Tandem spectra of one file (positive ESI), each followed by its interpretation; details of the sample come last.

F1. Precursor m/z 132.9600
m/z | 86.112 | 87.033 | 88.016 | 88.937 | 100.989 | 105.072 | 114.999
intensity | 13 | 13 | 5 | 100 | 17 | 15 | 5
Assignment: Reads as inorganic or metal-containing ion. A better scan would help confirm this. RT 8.1 min.

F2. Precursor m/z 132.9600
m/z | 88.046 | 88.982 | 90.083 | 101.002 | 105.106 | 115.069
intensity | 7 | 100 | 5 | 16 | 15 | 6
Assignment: Reads as inorganic or metal-containing ion. A better scan would help confirm this. RT 8.1 min.

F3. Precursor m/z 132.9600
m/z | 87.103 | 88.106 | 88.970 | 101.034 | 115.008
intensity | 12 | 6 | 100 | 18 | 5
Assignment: Reads as inorganic or metal-containing ion. A better scan would help confirm this. RT 8.1 min.

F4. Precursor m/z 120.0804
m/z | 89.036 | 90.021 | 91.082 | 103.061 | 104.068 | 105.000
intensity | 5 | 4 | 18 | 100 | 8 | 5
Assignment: Ion formula probably C8H10N+. A better scan would help confirm this. Much of the strong signal is not assigned to this ion. RT 8.1 min.

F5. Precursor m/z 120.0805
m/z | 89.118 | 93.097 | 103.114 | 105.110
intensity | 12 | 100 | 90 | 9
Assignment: Ion formula probably C8H10N+. A better scan would help confirm this. Much of the strong signal is not assigned to this ion. RT 8.1 min.

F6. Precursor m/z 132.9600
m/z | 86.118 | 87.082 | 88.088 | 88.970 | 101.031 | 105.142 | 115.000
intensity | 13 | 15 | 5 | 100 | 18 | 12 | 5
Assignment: Reads as inorganic or metal-containing ion. A better scan would help confirm this. RT 8.1 min.

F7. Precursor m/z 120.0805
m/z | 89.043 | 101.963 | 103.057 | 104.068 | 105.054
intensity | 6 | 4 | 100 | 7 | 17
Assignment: Ion formula probably C8H10N+. RT 8.1 min.

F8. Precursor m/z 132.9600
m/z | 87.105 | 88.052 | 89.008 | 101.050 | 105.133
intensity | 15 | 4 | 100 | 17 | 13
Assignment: Reads as inorganic or metal-containing ion. A better scan would help confirm this. RT 8.1 min.

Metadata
Organism or sample type: Homo sapiens
MS platform: LTQ Orbitrap Velos (Thermo Scientific)
Material: maternal plasma
Project: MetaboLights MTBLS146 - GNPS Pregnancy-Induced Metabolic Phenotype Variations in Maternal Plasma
